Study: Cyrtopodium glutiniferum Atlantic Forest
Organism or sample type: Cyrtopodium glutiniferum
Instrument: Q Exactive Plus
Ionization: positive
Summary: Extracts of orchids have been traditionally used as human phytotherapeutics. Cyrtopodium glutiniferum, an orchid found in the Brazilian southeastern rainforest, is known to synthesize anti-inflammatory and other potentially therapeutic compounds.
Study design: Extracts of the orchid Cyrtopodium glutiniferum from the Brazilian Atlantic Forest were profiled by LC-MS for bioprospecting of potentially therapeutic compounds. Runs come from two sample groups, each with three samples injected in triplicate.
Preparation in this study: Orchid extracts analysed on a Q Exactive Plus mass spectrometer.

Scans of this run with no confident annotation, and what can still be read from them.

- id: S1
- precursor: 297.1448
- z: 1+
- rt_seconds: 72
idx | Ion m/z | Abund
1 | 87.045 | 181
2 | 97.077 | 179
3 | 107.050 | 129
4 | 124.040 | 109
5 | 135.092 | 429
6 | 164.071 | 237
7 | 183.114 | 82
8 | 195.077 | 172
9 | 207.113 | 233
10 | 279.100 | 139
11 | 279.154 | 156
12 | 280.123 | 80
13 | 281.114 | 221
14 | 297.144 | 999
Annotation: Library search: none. Tentative formulas, best first: C14H21N2O5+ (score 0.44, explains 79%). Neutral losses: C6H10O5 to 135.092. By mass alone: 135.092 C8H11N2+, 124.040 C6H6NO2+, 107.050 C7H7O+, 97.077 C5H9N2+, 87.045 C4H7O2+.

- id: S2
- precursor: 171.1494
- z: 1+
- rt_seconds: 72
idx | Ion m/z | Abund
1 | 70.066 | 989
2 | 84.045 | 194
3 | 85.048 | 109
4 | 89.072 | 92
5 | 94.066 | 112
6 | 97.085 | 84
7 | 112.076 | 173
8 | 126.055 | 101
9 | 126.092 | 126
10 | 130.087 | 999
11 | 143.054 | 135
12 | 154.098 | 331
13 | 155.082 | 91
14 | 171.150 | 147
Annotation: Tentative composition C9H19N2O+.

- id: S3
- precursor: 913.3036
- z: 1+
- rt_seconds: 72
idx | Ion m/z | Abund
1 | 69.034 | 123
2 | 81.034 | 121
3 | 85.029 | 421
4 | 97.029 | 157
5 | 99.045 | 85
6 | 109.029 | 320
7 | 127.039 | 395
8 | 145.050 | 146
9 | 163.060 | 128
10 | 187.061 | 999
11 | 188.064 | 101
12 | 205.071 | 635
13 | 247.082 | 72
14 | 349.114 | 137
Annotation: Likely formula C34H56O28 ([M+H]+, ion C34H57O28+). Class: Organooxygen compounds.
Peak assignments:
  349.114 = C14H21O10+
  247.082 = C10H15O7+
  205.071 = C8H13O6+
  187.061 = C8H11O5+
  163.060 = C6H11O5+
  145.050 = C6H9O4+
  127.039 = C6H7O3+
  109.029 = C6H5O2+
  99.045 = C5H7O2+
  97.029 = C5H5O2+
  85.029 = C4H5O2+
  81.034 = C5H5O+
  69.034 = C4H5O+

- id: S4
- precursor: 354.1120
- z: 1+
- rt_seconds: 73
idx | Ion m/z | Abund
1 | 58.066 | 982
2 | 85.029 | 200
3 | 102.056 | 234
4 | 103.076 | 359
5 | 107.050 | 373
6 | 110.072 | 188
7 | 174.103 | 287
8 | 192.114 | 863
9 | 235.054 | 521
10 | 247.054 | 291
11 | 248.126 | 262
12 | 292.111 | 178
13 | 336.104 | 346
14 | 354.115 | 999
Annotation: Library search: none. No confident formula. Neutral losses: H2O to 336.104. By mass alone: 174.103 C10H12N3+, 110.072 C5H8N3+, 107.050 C7H7O+, 103.076 C5H11O2+, 102.056 C4H8NO2+, 85.029 C4H5O2+. Commonly read as 110.072 (histidine immonium), though other structures fit.

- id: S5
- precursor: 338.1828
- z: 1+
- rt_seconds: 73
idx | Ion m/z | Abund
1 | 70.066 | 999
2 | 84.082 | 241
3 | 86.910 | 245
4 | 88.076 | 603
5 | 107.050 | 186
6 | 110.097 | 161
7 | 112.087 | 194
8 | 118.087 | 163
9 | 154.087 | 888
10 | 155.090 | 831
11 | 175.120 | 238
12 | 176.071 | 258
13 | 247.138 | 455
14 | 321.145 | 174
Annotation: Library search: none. No confident formula. By mass alone: 154.087 C8H12NO2+, 118.087 C5H12NO2+, 112.087 C5H10N3+, 110.097 C7H12N+, 107.050 C7H7O+, 88.076 C4H10NO+.

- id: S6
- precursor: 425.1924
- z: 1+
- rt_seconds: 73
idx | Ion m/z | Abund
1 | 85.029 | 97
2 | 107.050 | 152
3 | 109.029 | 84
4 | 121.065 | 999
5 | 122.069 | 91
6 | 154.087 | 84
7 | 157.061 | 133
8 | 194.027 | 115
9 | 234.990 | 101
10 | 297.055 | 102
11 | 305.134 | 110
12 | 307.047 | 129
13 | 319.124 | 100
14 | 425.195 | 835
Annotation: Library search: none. Tentative formulas, best first: C20H29N2O8+ (score 0.29, explains 61%). By mass alone: 157.061 C6H9N2O3+, 121.065 C8H9O+, 109.029 C6H5O2+, 107.050 C7H7O+, 85.029 C4H5O2+.

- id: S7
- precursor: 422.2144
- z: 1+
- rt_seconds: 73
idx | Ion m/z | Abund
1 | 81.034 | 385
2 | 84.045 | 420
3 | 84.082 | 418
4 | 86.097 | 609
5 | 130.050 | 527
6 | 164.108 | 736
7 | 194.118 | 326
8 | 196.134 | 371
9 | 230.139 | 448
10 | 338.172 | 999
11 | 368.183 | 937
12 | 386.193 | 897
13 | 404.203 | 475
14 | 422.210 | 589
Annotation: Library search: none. No confident formula. Neutral losses: 3 H2O to 368.183. By mass alone: 164.108 C10H14NO+, 130.050 C5H8NO3+, 86.097 C5H12N+, 84.082 C5H10N+, 84.045 C4H6NO+, 81.034 C5H5O+. Commonly read as 86.097 (leucine or isoleucine immonium), 84.082 (lysine or pipecolate immonium), 84.045 (glutamate or glutamine fragment), though other structures fit.

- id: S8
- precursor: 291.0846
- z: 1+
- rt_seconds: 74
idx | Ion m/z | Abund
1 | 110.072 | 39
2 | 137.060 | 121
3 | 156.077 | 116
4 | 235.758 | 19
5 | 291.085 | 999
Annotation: Tentative composition C13H16NaO6+. Another ion of the same compound would help confirm this.

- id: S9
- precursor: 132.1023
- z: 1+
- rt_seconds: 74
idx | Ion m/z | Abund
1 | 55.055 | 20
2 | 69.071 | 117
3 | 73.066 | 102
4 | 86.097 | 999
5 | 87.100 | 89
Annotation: Tentatively Leucine, CC(C)CC(N)C(=O)O or a related isomer (C6H13NO2, [M+H]+). Class: Carboxylic acids and derivatives.
Peak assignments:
  86.097 = C5H12N+ loss of CH2O2
  73.066 = C4H9O+ loss of C2H5NO
  69.071 = C5H9+ loss of CH5NO2
Chance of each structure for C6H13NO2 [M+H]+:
  Leucine, CC(C)CC(N)C(=O)O 0.51
  Isoleucine, CCC(C)C(N)C(=O)O 0.08
  something else 0.41

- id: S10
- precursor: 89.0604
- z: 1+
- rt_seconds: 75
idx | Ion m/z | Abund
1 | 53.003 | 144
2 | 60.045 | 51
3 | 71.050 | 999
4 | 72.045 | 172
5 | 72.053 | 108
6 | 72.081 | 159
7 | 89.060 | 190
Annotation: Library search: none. No confident formula. Neutral losses: H2O to 71.050. By mass alone: 71.050 C4H7O+.

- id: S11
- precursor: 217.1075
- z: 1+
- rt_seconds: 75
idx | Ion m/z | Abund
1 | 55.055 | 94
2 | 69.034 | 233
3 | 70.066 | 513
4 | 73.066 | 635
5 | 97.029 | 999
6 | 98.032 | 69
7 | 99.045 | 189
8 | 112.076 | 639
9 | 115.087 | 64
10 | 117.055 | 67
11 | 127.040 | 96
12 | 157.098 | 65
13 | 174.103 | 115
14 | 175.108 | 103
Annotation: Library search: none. No confident formula. Neutral losses: HNCO to 174.103. By mass alone: 174.103 C10H12N3+, 157.098 C7H13N2O2+, 127.040 C6H7O3+, 117.055 C5H9O3+, 115.087 C5H11N2O+, 112.076 C6H10NO+, 99.045 C5H7O2+, 97.029 C5H5O2+, 73.066 C4H9O+.

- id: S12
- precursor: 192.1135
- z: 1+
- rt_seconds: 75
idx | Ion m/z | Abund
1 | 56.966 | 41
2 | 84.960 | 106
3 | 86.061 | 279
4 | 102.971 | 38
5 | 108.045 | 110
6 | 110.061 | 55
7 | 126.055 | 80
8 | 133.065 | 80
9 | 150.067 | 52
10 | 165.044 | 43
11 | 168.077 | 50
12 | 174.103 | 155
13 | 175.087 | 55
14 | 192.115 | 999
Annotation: Tentative composition C10H14N3O+.
Peak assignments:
  192.115 = precursor
  175.087 = C10H11N2O+ loss of NH3
  174.103 = C10H12N3+ loss of H2O
  150.067 = C7H8N3O+ loss of C3H6
  133.065 = C9H9O+ loss of CH5N3
  110.061 = C6H8NO+ loss of C4H6N2
  108.045 = C6H6NO+ loss of C4H8N2
  86.061 = C4H8NO+

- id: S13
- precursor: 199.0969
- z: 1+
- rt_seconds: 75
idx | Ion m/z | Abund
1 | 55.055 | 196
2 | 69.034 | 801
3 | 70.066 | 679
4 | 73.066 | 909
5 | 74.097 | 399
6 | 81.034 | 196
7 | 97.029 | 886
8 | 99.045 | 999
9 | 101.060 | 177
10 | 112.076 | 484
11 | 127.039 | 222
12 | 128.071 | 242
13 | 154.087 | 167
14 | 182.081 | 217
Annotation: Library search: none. No confident formula. By mass alone: 154.087 C8H12NO2+, 128.071 C6H10NO2+, 127.039 C6H7O3+, 101.060 C5H9O2+, 99.045 C5H7O2+, 97.029 C5H5O2+, 81.034 C5H5O+, 73.066 C4H9O+.

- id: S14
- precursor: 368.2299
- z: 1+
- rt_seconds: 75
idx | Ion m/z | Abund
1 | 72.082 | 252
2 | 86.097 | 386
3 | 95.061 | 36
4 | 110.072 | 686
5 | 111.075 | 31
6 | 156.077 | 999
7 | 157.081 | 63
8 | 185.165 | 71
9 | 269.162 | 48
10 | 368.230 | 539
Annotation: Likely formula C17H29N5O4 ([M+H]+, ion C17H30N5O4+).
Peak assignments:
  368.230 = precursor
  269.162 = C12H21N4O3+ loss of C5H9NO
  185.165 = C10H21N2O+
  156.077 = C6H10N3O2+
  110.072 = C5H8N3+
  86.097 = C5H12N+
  72.082 = C4H10N+
Chance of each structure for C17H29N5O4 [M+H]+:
  CCC(C)C(N)C(=O)NC(C(=O)NC(Cc1cnc[nH]1)C(=O)O)C(C)C 0.30
  CC(C)CC(N)C(=O)NC(C(=O)NC(Cc1cnc[nH]1)C(=O)O)C(C)C 0.03
  something else 0.67

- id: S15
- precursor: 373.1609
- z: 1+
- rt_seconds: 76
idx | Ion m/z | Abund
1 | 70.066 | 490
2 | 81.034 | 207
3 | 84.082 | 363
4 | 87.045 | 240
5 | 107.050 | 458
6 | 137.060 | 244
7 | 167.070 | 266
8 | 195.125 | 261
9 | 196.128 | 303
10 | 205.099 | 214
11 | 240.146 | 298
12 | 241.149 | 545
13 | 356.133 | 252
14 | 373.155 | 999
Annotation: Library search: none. No confident formula. By mass alone: 107.050 C7H7O+, 87.045 C4H7O2+, 84.082 C5H10N+, 81.034 C5H5O+, 70.066 C4H8N+. Commonly read as 84.082 (lysine or pipecolate immonium), 70.066 (proline immonium), though other structures fit.

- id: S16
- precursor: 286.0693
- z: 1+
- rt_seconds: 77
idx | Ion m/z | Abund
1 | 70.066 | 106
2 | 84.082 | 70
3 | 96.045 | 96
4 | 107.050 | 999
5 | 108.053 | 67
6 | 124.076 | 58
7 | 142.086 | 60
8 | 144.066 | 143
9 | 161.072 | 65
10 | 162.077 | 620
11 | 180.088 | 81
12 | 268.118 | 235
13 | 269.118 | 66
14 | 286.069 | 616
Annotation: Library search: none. Tentative formulas, best first: C8H17NO8P+ (score 0.35, explains 58%). By mass alone: 144.066 C6H10NO3+, 124.076 C7H10NO+, 107.050 C7H7O+, 96.045 C5H6NO+.

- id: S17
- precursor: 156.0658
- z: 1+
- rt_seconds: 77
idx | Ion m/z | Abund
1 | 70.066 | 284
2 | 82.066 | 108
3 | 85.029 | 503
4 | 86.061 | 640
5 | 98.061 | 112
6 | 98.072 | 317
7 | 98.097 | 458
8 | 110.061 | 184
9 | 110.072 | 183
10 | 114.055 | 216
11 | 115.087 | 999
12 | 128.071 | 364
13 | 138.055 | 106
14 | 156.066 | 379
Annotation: Ion formula C7H10NO3+; adduct and structure open.
Peak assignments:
  156.066 = precursor
  138.055 = C7H8NO2+ loss of H2O
  128.071 = C6H10NO2+ loss of CO
  114.055 = C5H8NO2+ loss of C2H2O
  110.061 = C6H8NO+ loss of CH2O2
  98.061 = C5H8NO+ loss of C2H2O2
  86.061 = C4H8NO+ loss of C3H2O2
  85.029 = C4H5O2+ loss of C3H5NO
  82.066 = C5H8N+ loss of C2H2O3
  70.066 = C4H8N+ loss of C3H2O3

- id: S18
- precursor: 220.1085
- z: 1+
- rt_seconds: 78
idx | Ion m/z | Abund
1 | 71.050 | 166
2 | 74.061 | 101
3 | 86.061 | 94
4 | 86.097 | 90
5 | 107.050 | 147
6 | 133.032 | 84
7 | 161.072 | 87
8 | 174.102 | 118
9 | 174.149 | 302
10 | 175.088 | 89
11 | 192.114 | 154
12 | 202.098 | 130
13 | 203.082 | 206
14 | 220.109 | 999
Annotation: Likely formula C11H13N3O2 ([M+H]+, ion C11H14N3O2+).
Peak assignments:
  220.109 = precursor
  203.082 = C11H11N2O2+ loss of NH3
  202.098 = C11H12N3O+ loss of H2O
  192.114 = C10H14N3O+ loss of CO
  175.088 = C10H11N2O+ loss of CH3NO
  161.072 = C9H9N2O+ loss of C2H5NO
  107.050 = C7H7O+
  86.061 = C4H8NO+
  74.061 = C3H8NO+
  71.050 = C4H7O+

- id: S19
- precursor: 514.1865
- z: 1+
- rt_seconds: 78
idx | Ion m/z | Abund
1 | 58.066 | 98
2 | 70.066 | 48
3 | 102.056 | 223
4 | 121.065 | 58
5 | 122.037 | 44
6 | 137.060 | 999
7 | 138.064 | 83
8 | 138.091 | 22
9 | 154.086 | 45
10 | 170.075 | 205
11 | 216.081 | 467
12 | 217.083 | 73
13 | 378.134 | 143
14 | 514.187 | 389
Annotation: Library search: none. No confident formula. By mass alone: 121.065 C8H9O+, 102.056 C4H8NO2+.

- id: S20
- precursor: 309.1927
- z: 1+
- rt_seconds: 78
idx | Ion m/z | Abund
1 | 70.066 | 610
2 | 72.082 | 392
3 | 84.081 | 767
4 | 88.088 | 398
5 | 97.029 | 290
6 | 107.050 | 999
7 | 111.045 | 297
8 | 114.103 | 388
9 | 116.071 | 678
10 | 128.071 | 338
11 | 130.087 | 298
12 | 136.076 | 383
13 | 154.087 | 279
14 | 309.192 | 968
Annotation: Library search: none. Tentative formulas, best first: C15H25N4O3+ (score 0.56, explains 77%). The first would be C15H24N4O3 as [M+H]+. Assuming C15H25N4O3+: main product ions: 154.087 C8H12NO2+, 136.076 C8H10NO+, 130.087 C6H12NO2+, 128.071 C6H10NO2+, 116.071 C5H10NO2+, 114.103 C5H12N3+, 111.045 C6H7O2+, 107.050 C7H7O+, 97.029 C5H5O2+, 88.088 C3H10N3+, 84.081 C5H10N+, 72.082 C4H10N+, 70.066 C4H8N+.

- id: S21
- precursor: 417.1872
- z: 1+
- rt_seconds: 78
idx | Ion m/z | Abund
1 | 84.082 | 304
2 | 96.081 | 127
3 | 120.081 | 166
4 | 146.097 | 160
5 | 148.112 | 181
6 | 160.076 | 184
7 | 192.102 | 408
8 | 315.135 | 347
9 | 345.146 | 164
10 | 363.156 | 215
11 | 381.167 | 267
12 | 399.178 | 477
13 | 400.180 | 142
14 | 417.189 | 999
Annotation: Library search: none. No confident formula. Neutral losses: H2O to 399.178, 2 H2O to 381.167, 3 H2O to 363.156. By mass alone: 160.076 C10H10NO+, 148.112 C10H14N+, 146.097 C10H12N+, 120.081 C8H10N+, 96.081 C6H10N+, 84.082 C5H10N+. Commonly read as 120.081 (phenylalanine immonium), 84.082 (lysine or pipecolate immonium), though other structures fit.

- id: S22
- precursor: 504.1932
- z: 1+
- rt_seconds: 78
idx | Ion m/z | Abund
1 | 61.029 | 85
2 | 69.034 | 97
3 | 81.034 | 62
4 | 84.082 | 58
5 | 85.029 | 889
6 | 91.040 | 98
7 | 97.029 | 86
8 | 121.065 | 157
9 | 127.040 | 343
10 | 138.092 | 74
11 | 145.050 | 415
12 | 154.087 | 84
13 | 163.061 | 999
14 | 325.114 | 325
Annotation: Tentative composition C18H34NO15+.
Peak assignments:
  325.114 = C12H21O10+
  163.061 = C6H11O5+
  154.087 = C8H12NO2+
  145.050 = C6H9O4+
  127.040 = C6H7O3+
  121.065 = C8H9O+
  97.029 = C5H5O2+
  91.040 = C3H7O3+
  85.029 = C4H5O2+
  81.034 = C5H5O+
  69.034 = C4H5O+
  61.029 = C2H5O2+

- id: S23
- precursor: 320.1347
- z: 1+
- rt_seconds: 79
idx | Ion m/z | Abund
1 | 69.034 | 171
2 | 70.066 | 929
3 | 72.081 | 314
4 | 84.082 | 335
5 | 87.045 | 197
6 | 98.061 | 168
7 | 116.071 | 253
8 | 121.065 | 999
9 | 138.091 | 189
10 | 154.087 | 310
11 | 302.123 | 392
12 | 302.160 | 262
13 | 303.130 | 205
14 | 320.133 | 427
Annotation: Tentative composition C13H22NO8+.
Peak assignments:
  320.133 = precursor
  154.087 = C8H12NO2+
  138.091 = C8H12NO+
  121.065 = C8H9O+
  116.071 = C5H10NO2+
  98.061 = C5H8NO+
  87.045 = C4H7O2+
  84.082 = C5H10N+
  72.081 = C4H10N+
  70.066 = C4H8N+
  69.034 = C4H5O+

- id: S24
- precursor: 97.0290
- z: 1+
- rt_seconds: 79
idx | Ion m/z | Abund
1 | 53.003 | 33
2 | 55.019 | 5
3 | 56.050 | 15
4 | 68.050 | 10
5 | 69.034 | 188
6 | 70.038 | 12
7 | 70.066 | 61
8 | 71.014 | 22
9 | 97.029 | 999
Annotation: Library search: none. No confident formula. Neutral losses: CO to 69.034.

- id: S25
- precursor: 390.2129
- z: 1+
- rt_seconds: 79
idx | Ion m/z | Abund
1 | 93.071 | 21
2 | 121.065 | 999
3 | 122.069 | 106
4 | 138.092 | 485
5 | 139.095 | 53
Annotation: Tentative composition C17H29N5NaO4+. Another ion of the same compound would help confirm this.
Peak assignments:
  138.092 = C8H12NO+
  121.065 = C8H9O+

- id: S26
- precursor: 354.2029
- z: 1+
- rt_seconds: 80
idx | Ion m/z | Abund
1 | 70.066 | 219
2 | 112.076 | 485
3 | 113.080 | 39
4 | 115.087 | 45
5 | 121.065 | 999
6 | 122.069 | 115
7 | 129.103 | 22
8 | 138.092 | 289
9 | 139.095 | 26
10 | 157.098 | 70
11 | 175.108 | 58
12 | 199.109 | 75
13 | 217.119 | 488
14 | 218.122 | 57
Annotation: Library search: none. Tentative formulas, best first: C17H28N3O5+ (score 0.83, explains 76%). The first would be C17H27N3O5 as [M+H]+. Assuming C17H28N3O5+: main product ions: 217.119 C9H17N2O4+, 199.109 C9H15N2O3+, 175.108 C7H15N2O3+, 157.098 C7H13N2O2+, 138.092 C8H12NO+, 121.065 C8H9O+, 115.087 C5H11N2O+, 112.076 C6H10NO+, 70.066 C4H8N+.

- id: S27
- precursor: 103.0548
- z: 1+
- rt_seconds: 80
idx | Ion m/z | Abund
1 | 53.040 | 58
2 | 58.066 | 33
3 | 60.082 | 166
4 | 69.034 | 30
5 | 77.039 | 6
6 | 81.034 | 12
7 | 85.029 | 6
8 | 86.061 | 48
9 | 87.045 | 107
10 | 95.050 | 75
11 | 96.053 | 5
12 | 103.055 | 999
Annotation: Tentative composition C8H7+. The call may need more than this one scan.

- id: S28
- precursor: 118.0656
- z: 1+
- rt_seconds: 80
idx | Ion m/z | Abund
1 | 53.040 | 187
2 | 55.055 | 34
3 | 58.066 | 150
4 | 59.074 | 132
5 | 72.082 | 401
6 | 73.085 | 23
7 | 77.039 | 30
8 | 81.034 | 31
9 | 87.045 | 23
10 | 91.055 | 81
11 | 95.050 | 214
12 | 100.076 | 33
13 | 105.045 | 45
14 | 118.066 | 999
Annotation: Tentative composition C8H8N+.

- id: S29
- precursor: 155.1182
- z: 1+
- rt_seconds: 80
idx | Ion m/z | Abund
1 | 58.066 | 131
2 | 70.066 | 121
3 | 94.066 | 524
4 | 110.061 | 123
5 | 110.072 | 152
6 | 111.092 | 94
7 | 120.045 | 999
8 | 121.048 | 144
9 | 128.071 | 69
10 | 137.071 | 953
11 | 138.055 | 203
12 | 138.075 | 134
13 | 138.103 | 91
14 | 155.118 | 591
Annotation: Tentative composition C8H15N2O+. Much of the strong signal is not assigned to this ion.
